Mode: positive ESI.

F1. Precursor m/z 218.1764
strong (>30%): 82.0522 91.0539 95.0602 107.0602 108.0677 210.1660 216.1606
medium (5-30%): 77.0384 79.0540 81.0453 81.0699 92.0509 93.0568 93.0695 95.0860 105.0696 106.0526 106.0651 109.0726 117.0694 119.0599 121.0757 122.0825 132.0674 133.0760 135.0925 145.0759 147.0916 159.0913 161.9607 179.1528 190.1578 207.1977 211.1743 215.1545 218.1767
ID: No confident formula. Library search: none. Retention 7.0 min.

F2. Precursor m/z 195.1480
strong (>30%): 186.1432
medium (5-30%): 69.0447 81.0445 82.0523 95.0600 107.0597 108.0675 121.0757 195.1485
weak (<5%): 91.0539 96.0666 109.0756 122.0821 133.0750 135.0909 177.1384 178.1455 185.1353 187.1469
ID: Ion formula probably C11H19N2O+. Some main peaks are unassigned, so the spectrum may be mixed. Retention 7.0 min.

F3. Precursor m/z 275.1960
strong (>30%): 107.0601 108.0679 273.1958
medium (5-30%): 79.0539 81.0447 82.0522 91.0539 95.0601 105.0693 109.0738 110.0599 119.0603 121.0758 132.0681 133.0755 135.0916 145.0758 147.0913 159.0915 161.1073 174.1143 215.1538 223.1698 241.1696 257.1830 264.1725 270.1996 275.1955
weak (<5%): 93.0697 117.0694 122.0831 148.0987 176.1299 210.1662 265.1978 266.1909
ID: Fragments with one fitting formula: 79.0539 C6H7+. No confident formula. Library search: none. Retention 7.0 min.

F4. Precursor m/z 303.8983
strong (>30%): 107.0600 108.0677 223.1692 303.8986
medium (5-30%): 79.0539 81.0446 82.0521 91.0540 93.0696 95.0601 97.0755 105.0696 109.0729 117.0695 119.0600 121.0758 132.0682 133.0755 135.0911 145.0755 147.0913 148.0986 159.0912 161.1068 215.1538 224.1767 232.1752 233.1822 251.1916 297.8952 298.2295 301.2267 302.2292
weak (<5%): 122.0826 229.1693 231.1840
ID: Fragments with one fitting formula: 97.0755 C5H9N2+, 95.0601 C5H7N2+, 93.0696 C7H9+, 91.0540 C7H7+, 81.0446 C4H5N2+, 79.0539 C6H7+. No confident formula. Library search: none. Retention 7.1 min.

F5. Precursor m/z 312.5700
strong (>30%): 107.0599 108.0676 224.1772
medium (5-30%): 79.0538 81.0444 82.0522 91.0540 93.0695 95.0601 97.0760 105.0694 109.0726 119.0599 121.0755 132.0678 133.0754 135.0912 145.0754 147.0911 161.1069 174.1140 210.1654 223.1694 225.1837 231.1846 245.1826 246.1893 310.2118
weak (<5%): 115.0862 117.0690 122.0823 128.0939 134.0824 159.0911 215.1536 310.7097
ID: Fragments with one fitting formula: 107.0599 C6H7N2+, 105.0694 C8H9+, 97.0760 C5H9N2+, 95.0601 C5H7N2+, 93.0695 C7H9+, 91.0540 C7H7+, 81.0444 C4H5N2+, 79.0538 C6H7+. No confident formula. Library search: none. Retention 7.1 min.

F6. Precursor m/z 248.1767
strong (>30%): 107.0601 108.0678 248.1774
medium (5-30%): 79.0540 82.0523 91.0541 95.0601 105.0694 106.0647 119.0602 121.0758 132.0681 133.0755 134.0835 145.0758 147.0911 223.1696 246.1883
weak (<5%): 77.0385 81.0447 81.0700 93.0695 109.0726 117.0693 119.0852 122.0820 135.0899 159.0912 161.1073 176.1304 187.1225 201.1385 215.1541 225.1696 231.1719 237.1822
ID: Fragments with one fitting formula: 106.0647 C7H8N+, 105.0694 C8H9+, 95.0601 C5H7N2+, 91.0541 C7H7+, 81.0447 C4H5N2+, 79.0540 C6H7+. No confident formula. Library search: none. Retention 6.9 min.

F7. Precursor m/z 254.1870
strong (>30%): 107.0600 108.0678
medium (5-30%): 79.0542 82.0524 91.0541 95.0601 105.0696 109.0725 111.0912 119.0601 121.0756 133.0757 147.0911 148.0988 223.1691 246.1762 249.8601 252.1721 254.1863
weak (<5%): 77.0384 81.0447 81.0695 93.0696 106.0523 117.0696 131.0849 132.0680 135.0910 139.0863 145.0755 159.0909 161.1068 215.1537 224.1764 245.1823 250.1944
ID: Fragments with one fitting formula: 111.0912 C6H11N2+, 107.0600 C6H7N2+, 105.0696 C8H9+, 95.0601 C5H7N2+, 91.0541 C7H7+, 79.0542 C6H7+. Possible markers: 91.0541 (benzyl or tropylium). No confident formula. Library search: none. Retention 7.1 min.

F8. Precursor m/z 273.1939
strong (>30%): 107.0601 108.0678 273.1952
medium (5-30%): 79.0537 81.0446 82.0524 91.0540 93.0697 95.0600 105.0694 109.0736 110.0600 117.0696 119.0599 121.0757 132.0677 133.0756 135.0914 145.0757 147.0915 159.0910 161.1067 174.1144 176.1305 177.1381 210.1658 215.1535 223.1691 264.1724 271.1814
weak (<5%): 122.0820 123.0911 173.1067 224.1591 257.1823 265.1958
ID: Fragments with one fitting formula: 119.0599 C7H7N2+, 117.0696 C9H9+, 105.0694 C8H9+, 95.0600 C5H7N2+, 93.0697 C7H9+, 91.0540 C7H7+, 81.0446 C4H5N2+, 79.0537 C6H7+. Possible markers: 91.0540 (benzyl or tropylium). Tentative formulas, best first: C17H25N2O+ 0.13. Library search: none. Retention 7.0 min.

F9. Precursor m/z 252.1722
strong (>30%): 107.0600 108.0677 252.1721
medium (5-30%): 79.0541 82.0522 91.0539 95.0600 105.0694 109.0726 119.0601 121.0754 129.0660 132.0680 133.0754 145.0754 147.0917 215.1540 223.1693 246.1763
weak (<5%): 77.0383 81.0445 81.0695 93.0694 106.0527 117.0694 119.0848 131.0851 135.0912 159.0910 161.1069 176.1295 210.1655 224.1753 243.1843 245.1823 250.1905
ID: Ion formula probably C16H23NNa+. This ion alone may not settle the call. Some main peaks are unassigned, so the spectrum may be mixed. Retention 7.0 min.

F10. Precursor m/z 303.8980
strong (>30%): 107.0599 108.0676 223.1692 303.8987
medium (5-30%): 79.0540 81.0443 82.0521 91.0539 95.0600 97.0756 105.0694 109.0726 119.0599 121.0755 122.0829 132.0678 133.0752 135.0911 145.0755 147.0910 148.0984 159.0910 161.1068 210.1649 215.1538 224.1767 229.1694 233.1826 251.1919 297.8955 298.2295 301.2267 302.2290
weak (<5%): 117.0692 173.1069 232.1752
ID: Fragments with one fitting formula: 97.0756 C5H9N2+, 95.0600 C5H7N2+, 91.0539 C7H7+, 81.0443 C4H5N2+, 79.0540 C6H7+. Possible markers: 91.0539 (benzyl or tropylium). No confident formula. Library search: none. Retention 7.0 min.

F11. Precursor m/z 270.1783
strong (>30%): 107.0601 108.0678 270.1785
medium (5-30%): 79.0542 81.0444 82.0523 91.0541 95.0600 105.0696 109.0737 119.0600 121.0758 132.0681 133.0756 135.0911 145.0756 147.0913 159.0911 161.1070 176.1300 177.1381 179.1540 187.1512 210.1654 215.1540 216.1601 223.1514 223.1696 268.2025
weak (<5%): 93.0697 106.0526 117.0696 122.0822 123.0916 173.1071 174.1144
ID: No confident formula. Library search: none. Retention 7.0 min.

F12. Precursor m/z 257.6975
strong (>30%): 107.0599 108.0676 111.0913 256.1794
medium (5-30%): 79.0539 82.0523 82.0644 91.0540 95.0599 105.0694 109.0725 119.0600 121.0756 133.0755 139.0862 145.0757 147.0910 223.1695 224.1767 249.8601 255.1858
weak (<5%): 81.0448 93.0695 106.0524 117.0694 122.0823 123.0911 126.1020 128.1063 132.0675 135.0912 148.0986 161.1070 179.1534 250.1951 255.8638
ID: No confident formula. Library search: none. Retention 7.1 min.

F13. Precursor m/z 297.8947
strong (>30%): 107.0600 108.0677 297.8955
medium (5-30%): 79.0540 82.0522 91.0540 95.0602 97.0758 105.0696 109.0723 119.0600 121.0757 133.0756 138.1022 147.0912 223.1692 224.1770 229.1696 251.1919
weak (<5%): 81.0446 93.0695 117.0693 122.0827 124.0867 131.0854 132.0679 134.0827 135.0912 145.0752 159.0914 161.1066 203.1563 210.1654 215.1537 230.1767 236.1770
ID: Fragments with one fitting formula: 97.0758 C5H9N2+, 95.0602 C5H7N2+, 91.0540 C7H7+, 79.0540 C6H7+. No confident formula. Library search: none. Retention 7.1 min.

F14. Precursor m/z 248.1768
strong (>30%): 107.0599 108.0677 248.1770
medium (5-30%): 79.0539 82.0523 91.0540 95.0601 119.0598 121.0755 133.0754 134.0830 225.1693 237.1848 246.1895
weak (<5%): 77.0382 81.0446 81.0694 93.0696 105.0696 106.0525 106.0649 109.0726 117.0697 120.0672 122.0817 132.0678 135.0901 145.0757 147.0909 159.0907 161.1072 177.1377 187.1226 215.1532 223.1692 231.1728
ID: Fragments with one fitting formula: 119.0598 C7H7N2+, 107.0599 C6H7N2+, 106.0649 C7H8N+, 105.0696 C8H9+, 95.0601 C5H7N2+, 93.0696 C7H9+, 91.0540 C7H7+, 79.0539 C6H7+. No confident formula. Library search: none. Retention 7.0 min.

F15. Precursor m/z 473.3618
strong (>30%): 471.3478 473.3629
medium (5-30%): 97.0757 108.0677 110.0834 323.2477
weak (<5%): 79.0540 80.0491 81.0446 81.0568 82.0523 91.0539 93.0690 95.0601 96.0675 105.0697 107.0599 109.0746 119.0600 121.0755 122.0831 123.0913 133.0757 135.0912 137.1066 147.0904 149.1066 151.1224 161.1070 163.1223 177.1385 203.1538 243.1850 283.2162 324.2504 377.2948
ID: Fragments with one fitting formula: 107.0599 C6H7N2+, 97.0757 C5H9N2+, 95.0601 C5H7N2+, 91.0539 C7H7+. No confident formula. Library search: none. Retention 7.0 min.

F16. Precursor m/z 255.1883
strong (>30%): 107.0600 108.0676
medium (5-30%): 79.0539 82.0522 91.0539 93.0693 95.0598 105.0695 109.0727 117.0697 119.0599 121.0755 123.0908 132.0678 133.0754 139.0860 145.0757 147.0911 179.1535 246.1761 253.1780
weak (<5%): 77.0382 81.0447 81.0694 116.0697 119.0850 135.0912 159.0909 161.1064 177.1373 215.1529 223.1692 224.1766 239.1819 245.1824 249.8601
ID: Fragments with one fitting formula: 79.0539 C6H7+. Tentative formulas, best first: C14H27N2S+ 0.29. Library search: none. Retention 7.0 min.

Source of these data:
Sample origin: Spongionella (sponge)
Sample: extract: dichloromethane-methanol (1:1); setting: Solomon Islands; method: C18 reversed phase, positive ESI, Bruker ImpactII Qq-TOF; material: frozen sponge tissue
Project: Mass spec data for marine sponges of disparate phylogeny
